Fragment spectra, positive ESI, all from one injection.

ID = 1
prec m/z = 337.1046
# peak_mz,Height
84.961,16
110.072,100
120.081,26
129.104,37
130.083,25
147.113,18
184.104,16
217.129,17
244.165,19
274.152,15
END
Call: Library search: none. No formula scored well. tR 4.0 min.

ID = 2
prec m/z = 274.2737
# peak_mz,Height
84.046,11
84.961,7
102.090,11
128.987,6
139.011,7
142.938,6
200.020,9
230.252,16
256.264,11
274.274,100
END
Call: Tentative composition C16H36NO2+. tR 5.3 min.

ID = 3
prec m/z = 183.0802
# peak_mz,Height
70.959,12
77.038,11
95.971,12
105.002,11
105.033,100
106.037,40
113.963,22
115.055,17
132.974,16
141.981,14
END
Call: Tentative composition C13H11O+. Much of the strong signal is not assigned to this ion. tR 5.8 min.

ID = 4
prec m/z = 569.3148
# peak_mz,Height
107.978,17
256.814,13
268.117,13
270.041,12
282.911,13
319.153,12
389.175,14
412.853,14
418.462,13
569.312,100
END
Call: Tentative composition C26H50O11P+. This scan alone may not settle the call. Much of the strong signal is not assigned to this ion. tR 6.5 min.

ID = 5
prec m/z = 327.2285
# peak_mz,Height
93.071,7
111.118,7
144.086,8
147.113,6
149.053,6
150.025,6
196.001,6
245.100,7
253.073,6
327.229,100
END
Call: Tentative composition C22H31O2+. This scan alone may not settle the call. tR 7.3 min.

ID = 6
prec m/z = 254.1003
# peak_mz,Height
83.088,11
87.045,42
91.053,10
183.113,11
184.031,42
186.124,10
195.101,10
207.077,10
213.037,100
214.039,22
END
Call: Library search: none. No formula scored well. Fragments with one fitting formula: 87.045 C4H7O2+. tR 7.4 min.

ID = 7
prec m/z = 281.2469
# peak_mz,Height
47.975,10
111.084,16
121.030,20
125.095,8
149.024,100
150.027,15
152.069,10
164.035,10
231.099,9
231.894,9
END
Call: Tentative composition C18H33O2+. This scan alone may not settle the call. Much of the strong signal is not assigned to this ion. tR 7.5 min.

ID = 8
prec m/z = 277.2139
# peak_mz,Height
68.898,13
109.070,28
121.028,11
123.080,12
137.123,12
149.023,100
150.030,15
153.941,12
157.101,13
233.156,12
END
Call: Tentative composition C18H29O2+. This scan alone may not settle the call. Much of the strong signal is not assigned to this ion. tR 7.9 min.

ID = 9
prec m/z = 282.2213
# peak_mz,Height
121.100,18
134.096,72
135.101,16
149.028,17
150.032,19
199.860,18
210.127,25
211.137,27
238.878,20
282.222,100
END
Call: Tentative composition C20H28N+. Much of the strong signal is not assigned to this ion. tR 8.6 min.

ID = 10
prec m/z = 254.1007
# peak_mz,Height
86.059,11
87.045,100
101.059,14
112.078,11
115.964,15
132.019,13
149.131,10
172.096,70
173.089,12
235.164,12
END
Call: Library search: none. Tentative formulas, best first: C12H16NO5+ (score 0.29, explains 50%). Fragments with one fitting formula: 112.078 C6H10NO+, 87.045 C4H7O2+, 86.059 C4H8NO+. tR 8.7 min.

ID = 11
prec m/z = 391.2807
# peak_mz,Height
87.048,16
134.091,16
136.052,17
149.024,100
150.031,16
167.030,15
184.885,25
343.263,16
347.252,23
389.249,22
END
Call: Tentative composition C24H39O4+. This scan alone may not settle the call. Much of the strong signal is not assigned to this ion. tR 8.8 min.

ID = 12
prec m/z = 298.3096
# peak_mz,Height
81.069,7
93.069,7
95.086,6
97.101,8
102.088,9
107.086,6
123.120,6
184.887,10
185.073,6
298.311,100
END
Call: Tentative composition C19H40NO+. This scan alone may not settle the call. tR 9.1 min.

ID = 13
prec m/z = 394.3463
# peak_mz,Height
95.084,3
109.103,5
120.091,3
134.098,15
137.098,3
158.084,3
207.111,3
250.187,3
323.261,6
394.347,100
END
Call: Likely DODPA, CC(C)(C)CC(C)(C)c1ccc(Nc2ccc(C(C)(C)CC(C)(C)C)cc2)cc1 (C28H43N, [M+H]+). tR 9.3 min.

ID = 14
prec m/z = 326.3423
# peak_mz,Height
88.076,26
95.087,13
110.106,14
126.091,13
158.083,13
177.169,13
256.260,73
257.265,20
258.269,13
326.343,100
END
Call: Tentative composition C21H44NO+. This scan alone may not settle the call. Much of the strong signal is not assigned to this ion. tR 9.3 min.

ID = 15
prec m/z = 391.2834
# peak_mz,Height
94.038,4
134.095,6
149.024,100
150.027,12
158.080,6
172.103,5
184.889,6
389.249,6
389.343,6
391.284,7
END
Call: Tentative composition C24H39O4+. Likely class: Benzene and substituted derivatives. (p = 0.87). tR 9.5 min.
Fragment ions: 391.284 C24H39O4+ (precursor); 149.024 C8H5O3+

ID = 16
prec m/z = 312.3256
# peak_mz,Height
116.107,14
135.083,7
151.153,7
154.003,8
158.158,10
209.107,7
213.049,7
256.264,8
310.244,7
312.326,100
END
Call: Tentative composition C20H42NO+. This scan alone may not settle the call. tR 9.7 min.

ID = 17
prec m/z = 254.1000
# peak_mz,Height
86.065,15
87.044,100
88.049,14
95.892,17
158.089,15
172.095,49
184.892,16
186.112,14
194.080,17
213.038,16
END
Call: Tentative composition C10H17NNaO5+. (p = 0.58). tR 9.7 min.
Structure candidates for C10H17NO5 [M+Na]+, most likely first: 0.38 2-[acetyl(2-acetyloxyethyl)amino]ethyl acetate, CC(=O)OCCN(CCOC(C)=O)C(C)=O; 0.62 none of these
Fragment ions: 194.080 C8H13NNaO3+; 87.044 C4H7O2+

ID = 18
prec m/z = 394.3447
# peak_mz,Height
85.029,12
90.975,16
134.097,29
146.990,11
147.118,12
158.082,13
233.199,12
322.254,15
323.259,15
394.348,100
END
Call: The ion is C28H44N+. This scan alone may not settle the call. tR 9.8 min.

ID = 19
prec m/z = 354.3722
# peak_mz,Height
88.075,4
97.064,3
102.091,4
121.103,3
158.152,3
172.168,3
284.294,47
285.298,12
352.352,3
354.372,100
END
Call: Likely formula C23H47NO ([M+H]+, ion C23H48NO+). Likely class: Fatty Acyls. (p = 0.93). tR 9.9 min.
Structure candidates for C23H47NO [M+H]+, most likely first: 0.23 amylamine-C18:0, CCCCCCCCCCCCCCCCCC(=O)NCCCCC; 0.13 N-(3-methylbutyl)octadecanamide, CCCCCCCCCCCCCCCCCC(=O)NCCC(C)C; 0.09 CCCCCCCCCCCCCCCCCC(=O)NCC(C)CC (in silico); 0.55 none of these
Fragment ions: 354.372 C23H48NO+ (precursor); 284.294 C18H38NO+; 172.168 C10H22NO+; 158.152 C9H20NO+; 102.091 C5H12NO+; 97.064 C6H9O+; 88.075 C4H10NO+

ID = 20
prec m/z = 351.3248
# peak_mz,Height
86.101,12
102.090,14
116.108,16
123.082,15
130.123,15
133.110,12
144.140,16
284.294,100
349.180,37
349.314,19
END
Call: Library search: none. No formula scored well. Fragments with one fitting formula: 123.082 C8H11O+. tR 9.9 min.

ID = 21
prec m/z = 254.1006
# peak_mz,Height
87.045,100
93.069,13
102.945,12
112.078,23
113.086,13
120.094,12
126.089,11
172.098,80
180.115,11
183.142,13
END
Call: Likely formula C10H17NO5 ([M+Na]+, ion C10H17NNaO5+). Likely class: Carboxylic acids and derivatives. This scan alone may not settle the call. (p = 0.71). tR 10.3 min.
Structure candidates for C10H17NO5 [M+Na]+, most likely first: 0.32 2-[acetyl(2-acetyloxyethyl)amino]ethyl acetate, CC(=O)OCCN(CCOC(C)=O)C(C)=O; 0.68 none of these
Fragment ions: 172.098 C8H14NO3+; 126.089 C5H13NNaO+; 87.045 C4H7O2+

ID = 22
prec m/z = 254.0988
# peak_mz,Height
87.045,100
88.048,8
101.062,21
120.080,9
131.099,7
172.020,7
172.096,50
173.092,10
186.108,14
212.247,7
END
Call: Likely formula C10H17NO5 ([M+Na]+, ion C10H17NNaO5+). Likely class: Carboxylic acids and derivatives. This scan alone may not settle the call. (p = 0.74). tR 10.8 min.
Structure candidates for C10H17NO5 [M+Na]+, most likely first: 0.37 2-[acetyl(2-acetyloxyethyl)amino]ethyl acetate, CC(=O)OCCN(CCOC(C)=O)C(C)=O; 0.63 none of these
Fragment ions: 101.062 C5H9O2+; 87.045 C4H7O2+

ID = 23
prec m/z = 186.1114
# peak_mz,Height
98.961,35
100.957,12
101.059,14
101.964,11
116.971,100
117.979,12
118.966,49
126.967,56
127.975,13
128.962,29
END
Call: Reads as inorganic or metal-containing ion. This scan alone may not settle the call. (p = 0.78). tR 11.2 min.

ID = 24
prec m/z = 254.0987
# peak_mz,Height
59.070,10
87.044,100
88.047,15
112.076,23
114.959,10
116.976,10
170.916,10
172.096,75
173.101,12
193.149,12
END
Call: Tentative composition C10H17NNaO5+. (p = 0.58). tR 11.3 min.
Structure candidates for C10H17NO5 [M+Na]+, most likely first: 0.38 2-[acetyl(2-acetyloxyethyl)amino]ethyl acetate, CC(=O)OCCN(CCOC(C)=O)C(C)=O; 0.62 none of these
Fragment ions: 112.076 C6H10NO+; 87.044 C4H7O2+

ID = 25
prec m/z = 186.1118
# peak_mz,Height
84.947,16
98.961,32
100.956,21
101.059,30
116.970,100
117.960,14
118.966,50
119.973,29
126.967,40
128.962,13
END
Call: Tentative composition C9H16NO3+. This spectrum alone may not be enough to confirm it. Much of the strong signal is not assigned to this ion. tR 12.3 min.

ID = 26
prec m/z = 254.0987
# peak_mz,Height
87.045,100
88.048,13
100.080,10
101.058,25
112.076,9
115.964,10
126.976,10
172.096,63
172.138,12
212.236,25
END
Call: Likely formula C10H17NO5 ([M+Na]+, ion C10H17NNaO5+). This scan alone may not settle the call. (p = 0.75). tR 12.4 min.
Structure candidates for C10H17NO5 [M+Na]+, most likely first: 0.37 2-[acetyl(2-acetyloxyethyl)amino]ethyl acetate, CC(=O)OCCN(CCOC(C)=O)C(C)=O; 0.63 none of these
Fragment ions: 112.076 C6H10NO+; 101.058 C5H9O2+; 87.045 C4H7O2+

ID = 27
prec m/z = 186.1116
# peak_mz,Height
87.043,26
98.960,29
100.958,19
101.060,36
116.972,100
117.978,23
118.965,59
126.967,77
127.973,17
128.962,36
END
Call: Tentative composition C9H16NO3+. This spectrum alone may not be enough to confirm it. Much of the strong signal is not assigned to this ion. tR 12.8 min.

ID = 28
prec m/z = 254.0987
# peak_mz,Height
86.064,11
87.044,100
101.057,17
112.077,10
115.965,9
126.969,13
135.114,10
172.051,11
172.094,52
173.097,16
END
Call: Likely formula C10H17NO5 ([M+Na]+, ion C10H17NNaO5+). Likely class: Carboxylic acids and derivatives. This scan alone may not settle the call. (p = 0.75). tR 12.9 min.
Structure candidates for C10H17NO5 [M+Na]+, most likely first: 0.37 2-[acetyl(2-acetyloxyethyl)amino]ethyl acetate, CC(=O)OCCN(CCOC(C)=O)C(C)=O; 0.63 none of these
Fragment ions: 172.094 C6H15NNaO3+; 112.077 C6H10NO+; 87.044 C4H7O2+

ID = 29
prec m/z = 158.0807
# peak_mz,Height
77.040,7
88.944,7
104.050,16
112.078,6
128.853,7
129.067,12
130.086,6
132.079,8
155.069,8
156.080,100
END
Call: The ion is C7H12NO3+. This scan alone may not settle the call. Much of the strong signal is not assigned to this ion. tR 12.9 min.

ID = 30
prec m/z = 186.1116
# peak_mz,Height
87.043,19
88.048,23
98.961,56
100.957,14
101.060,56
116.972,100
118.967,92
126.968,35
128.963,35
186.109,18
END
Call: Tentative composition C9H16NO3+. This spectrum alone may not be enough to confirm it. Much of the strong signal is not assigned to this ion. tR 13.4 min.

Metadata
Mass spectrometer: maXis
This injection: run type: blank
Study: Cave Bacteria Metabolic Profiling
